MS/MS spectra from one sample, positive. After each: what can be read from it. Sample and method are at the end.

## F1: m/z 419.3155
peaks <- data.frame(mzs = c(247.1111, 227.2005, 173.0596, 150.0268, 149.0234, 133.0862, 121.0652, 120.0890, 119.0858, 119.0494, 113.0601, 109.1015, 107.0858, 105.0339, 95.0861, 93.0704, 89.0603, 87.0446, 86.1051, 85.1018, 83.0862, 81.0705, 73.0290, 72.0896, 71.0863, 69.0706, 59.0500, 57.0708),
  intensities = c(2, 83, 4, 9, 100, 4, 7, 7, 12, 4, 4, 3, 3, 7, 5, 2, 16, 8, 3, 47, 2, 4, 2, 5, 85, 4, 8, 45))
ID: Fragments with one fitting formula: 121.0652 C8H9O+, 119.0858 C9H11+, 95.0861 C7H11+, 89.0603 C4H9O2+, 87.0446 C4H7O2+, 85.1018 C6H13+, 71.0863 C5H11+, 59.0500 C3H7O+, 57.0708 C4H9+. Often a marker: 89.0603 (polyethylene glycol unit); isomers are possible. Formula: undetermined. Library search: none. tR 23.1 min.

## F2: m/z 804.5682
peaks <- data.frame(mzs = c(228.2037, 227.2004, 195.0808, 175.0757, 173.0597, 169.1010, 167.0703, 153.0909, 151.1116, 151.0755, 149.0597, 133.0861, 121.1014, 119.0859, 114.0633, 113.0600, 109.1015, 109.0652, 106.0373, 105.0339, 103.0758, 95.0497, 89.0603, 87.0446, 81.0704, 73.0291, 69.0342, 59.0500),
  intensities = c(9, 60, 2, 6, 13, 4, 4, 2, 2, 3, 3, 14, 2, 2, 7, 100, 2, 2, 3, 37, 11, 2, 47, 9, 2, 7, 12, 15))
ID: Fragments with one fitting formula: 113.0600 C6H9O2+, 103.0758 C5H11O2+, 89.0603 C4H9O2+, 87.0446 C4H7O2+, 73.0291 C3H5O2+, 69.0342 C4H5O+, 59.0500 C3H7O+. Often a marker: 89.0603 (polyethylene glycol unit); isomers are possible. Formula: undetermined. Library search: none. tR 23.1 min.

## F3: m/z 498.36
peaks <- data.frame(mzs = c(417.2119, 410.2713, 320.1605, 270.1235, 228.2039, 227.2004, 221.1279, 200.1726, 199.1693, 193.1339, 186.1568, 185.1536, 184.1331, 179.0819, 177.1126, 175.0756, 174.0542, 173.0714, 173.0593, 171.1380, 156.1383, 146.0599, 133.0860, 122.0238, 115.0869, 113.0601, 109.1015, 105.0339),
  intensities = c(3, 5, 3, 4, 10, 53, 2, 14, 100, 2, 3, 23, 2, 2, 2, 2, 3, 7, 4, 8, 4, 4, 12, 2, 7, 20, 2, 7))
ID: Fragments with one fitting formula: 115.0869 C5H11N2O+, 113.0601 C6H9O2+. Formula: undetermined. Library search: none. tR 23.2 min.

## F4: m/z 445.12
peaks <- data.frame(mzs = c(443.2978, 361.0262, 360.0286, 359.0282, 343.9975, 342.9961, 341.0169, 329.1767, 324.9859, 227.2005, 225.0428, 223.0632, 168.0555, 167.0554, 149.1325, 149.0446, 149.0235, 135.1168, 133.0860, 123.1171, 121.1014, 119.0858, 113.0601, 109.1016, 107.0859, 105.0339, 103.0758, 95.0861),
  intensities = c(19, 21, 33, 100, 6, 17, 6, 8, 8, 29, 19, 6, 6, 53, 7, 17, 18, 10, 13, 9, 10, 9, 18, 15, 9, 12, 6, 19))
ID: Likely siloxane background ion. tR 23.2 min.

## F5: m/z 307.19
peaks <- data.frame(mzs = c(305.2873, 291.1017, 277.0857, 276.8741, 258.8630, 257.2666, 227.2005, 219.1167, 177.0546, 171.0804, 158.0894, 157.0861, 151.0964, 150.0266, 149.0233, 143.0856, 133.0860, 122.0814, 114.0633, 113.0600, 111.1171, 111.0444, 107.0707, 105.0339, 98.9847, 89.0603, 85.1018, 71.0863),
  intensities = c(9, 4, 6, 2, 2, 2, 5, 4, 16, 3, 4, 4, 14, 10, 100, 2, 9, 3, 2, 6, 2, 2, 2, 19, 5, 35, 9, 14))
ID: Fragments with one fitting formula: 113.0600 C6H9O2+, 89.0603 C4H9O2+, 85.1018 C6H13+, 71.0863 C5H11+. Often a marker: 89.0603 (polyethylene glycol unit); isomers are possible. Formula: undetermined. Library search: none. tR 23.2 min.

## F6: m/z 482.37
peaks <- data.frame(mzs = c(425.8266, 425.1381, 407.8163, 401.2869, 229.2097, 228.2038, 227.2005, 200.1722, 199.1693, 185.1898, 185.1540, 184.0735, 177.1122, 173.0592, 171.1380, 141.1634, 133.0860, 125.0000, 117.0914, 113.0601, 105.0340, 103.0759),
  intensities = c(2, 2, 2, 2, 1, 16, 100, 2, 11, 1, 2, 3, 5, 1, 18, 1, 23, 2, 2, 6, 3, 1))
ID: Fragments with one fitting formula: 113.0601 C6H9O2+. Formula: undetermined. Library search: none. tR 23.2 min.

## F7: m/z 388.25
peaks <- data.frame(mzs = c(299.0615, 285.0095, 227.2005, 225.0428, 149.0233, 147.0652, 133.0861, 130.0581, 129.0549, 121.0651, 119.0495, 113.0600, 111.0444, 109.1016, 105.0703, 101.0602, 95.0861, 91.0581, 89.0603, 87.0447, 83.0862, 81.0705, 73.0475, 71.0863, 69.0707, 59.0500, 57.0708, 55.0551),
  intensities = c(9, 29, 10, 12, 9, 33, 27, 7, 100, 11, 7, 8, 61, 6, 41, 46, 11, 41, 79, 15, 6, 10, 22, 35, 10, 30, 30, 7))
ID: Fragments with one fitting formula: 121.0651 C8H9O+, 113.0600 C6H9O2+, 111.0444 C6H7O2+, 109.1016 C8H13+, 105.0703 C8H9+, 101.0602 C5H9O2+, 95.0861 C7H11+, 89.0603 C4H9O2+, 87.0447 C4H7O2+, 83.0862 C6H11+, 81.0705 C6H9+, 71.0863 C5H11+, 69.0707 C5H9+, 59.0500 C3H7O+, 57.0708 C4H9+, 55.0551 C4H7+. Often a marker: 89.0603 (polyethylene glycol unit); isomers are possible. Formula: undetermined. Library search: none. tR 23.2 min.

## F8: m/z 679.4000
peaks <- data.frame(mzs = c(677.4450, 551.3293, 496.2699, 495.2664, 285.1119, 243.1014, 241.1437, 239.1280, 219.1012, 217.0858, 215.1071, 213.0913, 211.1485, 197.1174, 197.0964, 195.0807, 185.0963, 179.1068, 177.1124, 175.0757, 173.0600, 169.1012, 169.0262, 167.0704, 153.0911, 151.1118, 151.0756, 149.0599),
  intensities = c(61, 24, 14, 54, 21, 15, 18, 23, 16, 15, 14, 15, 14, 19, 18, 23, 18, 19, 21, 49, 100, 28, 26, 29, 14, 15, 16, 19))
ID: Fragments with one fitting formula: 169.1012 C13H13+. Formula: undetermined. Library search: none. tR 23.2 min.

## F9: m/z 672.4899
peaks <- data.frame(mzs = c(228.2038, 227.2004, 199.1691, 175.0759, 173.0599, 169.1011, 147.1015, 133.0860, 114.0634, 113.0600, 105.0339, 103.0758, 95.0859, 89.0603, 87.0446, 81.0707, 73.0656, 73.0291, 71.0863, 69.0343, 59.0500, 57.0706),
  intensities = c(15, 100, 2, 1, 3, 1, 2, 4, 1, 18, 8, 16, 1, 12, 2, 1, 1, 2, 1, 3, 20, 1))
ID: Fragments with one fitting formula: 113.0600 C6H9O2+, 103.0758 C5H11O2+, 89.0603 C4H9O2+, 59.0500 C3H7O+. Formula: undetermined. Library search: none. tR 23.2 min.

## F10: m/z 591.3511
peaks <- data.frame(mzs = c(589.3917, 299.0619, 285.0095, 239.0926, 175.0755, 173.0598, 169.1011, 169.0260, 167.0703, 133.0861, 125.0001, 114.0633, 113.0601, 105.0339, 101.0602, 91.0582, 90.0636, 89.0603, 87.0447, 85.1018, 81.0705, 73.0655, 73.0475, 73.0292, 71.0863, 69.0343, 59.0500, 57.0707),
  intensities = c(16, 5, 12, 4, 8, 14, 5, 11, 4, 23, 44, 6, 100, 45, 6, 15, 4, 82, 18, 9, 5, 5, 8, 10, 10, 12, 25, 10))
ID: Fragments with one fitting formula: 113.0601 C6H9O2+, 101.0602 C5H9O2+, 89.0603 C4H9O2+, 87.0447 C4H7O2+, 85.1018 C6H13+, 81.0705 C6H9+, 73.0292 C3H5O2+, 71.0863 C5H11+, 69.0343 C4H5O+, 59.0500 C3H7O+, 57.0707 C4H9+. Often a marker: 89.0603 (polyethylene glycol unit); isomers are possible. Formula: undetermined. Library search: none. tR 23.2 min.

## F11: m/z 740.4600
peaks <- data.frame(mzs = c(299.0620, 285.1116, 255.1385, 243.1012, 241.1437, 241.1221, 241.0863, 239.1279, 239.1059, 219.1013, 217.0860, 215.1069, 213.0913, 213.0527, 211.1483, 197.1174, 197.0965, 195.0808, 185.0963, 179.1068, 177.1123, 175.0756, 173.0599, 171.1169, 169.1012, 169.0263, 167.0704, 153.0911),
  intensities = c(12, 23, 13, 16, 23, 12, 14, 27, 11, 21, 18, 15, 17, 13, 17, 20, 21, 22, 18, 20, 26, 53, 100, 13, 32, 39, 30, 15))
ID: Fragments with one fitting formula: 171.1169 C13H15+, 169.1012 C13H13+. Formula: undetermined. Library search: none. tR 23.2 min.

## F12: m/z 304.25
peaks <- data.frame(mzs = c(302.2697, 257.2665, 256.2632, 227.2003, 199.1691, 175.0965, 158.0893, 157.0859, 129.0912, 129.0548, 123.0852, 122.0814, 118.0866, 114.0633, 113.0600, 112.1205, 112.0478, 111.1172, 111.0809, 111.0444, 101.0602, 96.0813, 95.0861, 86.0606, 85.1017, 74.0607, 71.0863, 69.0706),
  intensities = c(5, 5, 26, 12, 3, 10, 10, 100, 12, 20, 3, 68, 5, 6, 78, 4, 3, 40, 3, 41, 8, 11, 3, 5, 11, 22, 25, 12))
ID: Fragments with one fitting formula: 122.0814 C4H12NO3+, 118.0866 C5H12NO2+, 111.1172 C8H15+, 101.0602 C5H9O2+, 96.0813 C6H10N+, 86.0606 C4H8NO+, 85.1017 C6H13+, 74.0607 C3H8NO+, 71.0863 C5H11+, 69.0706 C5H9+. Formula: undetermined. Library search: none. tR 23.2 min.

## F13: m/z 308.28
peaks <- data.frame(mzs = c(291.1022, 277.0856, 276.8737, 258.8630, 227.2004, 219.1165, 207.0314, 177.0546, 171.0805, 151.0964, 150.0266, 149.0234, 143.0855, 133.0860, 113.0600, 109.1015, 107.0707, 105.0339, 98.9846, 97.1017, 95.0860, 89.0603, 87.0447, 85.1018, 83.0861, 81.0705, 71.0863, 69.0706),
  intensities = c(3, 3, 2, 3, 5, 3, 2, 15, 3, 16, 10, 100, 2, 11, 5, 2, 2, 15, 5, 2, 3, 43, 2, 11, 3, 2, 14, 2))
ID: Fragments with one fitting formula: 89.0603 C4H9O2+, 85.1018 C6H13+, 71.0863 C5H11+. Often a marker: 89.0603 (polyethylene glycol unit); isomers are possible. Formula: undetermined. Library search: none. tR 23.2 min.

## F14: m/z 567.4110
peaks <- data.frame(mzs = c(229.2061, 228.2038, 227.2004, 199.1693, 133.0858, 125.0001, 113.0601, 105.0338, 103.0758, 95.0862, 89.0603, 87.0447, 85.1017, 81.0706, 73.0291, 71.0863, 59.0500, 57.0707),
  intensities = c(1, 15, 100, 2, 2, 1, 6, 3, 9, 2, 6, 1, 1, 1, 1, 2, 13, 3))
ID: Fragments with one fitting formula: 113.0601 C6H9O2+, 103.0758 C5H11O2+, 89.0603 C4H9O2+, 59.0500 C3H7O+. Formula: undetermined. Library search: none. tR 23.2 min.

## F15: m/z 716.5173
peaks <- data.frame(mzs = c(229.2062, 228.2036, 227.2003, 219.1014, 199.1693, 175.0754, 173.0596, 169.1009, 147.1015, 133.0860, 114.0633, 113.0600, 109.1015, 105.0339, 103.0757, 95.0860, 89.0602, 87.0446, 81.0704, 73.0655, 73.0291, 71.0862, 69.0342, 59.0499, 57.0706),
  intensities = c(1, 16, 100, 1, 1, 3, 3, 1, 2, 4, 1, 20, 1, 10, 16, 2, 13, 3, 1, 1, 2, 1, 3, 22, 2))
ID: Fragments with one fitting formula: 113.0600 C6H9O2+, 103.0757 C5H11O2+, 89.0602 C4H9O2+, 59.0499 C3H7O+. Formula: undetermined. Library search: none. tR 23.2 min.

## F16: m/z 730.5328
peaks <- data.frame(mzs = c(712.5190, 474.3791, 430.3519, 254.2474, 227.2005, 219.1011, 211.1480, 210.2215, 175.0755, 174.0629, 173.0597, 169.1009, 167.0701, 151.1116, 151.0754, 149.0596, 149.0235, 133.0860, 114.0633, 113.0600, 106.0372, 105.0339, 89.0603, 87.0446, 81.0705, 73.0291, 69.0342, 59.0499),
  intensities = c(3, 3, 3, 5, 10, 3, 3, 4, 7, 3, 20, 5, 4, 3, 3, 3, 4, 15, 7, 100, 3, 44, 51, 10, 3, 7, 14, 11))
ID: Fragments with one fitting formula: 113.0600 C6H9O2+, 89.0603 C4H9O2+, 87.0446 C4H7O2+, 73.0291 C3H5O2+, 69.0342 C4H5O+, 59.0499 C3H7O+. Often a marker: 89.0603 (polyethylene glycol unit); isomers are possible. Formula: undetermined. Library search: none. tR 23.2 min.

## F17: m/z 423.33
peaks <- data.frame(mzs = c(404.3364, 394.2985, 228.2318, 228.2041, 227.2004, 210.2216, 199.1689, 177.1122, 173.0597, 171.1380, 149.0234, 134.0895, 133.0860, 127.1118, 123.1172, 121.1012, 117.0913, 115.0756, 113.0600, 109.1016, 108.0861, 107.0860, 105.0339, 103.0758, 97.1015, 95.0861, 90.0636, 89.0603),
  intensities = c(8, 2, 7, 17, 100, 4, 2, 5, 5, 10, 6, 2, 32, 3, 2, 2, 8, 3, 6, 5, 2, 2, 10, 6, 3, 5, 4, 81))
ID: Fragments with one fitting formula: 117.0913 C6H13O2+, 113.0600 C6H9O2+, 103.0758 C5H11O2+, 95.0861 C7H11+, 89.0603 C4H9O2+. Often a marker: 89.0603 (polyethylene glycol unit); isomers are possible. Formula: undetermined. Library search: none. tR 23.2 min.

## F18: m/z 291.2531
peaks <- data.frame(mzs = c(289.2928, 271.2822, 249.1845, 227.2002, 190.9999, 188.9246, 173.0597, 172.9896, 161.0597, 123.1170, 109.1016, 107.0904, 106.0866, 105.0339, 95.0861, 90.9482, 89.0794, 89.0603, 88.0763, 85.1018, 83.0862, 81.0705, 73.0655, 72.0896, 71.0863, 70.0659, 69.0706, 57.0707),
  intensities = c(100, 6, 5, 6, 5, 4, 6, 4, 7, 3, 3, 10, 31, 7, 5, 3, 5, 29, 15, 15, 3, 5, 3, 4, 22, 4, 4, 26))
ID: Fragments with one fitting formula: 89.0603 C4H9O2+, 88.0763 C4H10NO+, 85.1018 C6H13+, 71.0863 C5H11+, 57.0707 C4H9+. Often a marker: 89.0603 (polyethylene glycol unit); isomers are possible. Formula: undetermined. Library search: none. tR 23.2 min.

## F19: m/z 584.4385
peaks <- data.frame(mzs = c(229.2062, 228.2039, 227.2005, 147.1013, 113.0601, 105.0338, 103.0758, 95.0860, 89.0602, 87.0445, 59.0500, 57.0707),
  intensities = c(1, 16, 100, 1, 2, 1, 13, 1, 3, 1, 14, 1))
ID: Fragments with one fitting formula: 103.0758 C5H11O2+, 59.0500 C3H7O+. Formula: undetermined. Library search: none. tR 23.2 min.

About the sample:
Source: Theonella swinhoei
Instrument: Q Exactive
Preparation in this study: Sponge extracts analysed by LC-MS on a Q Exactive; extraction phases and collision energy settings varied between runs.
Project: Theonella swinhoei (white chemotype)
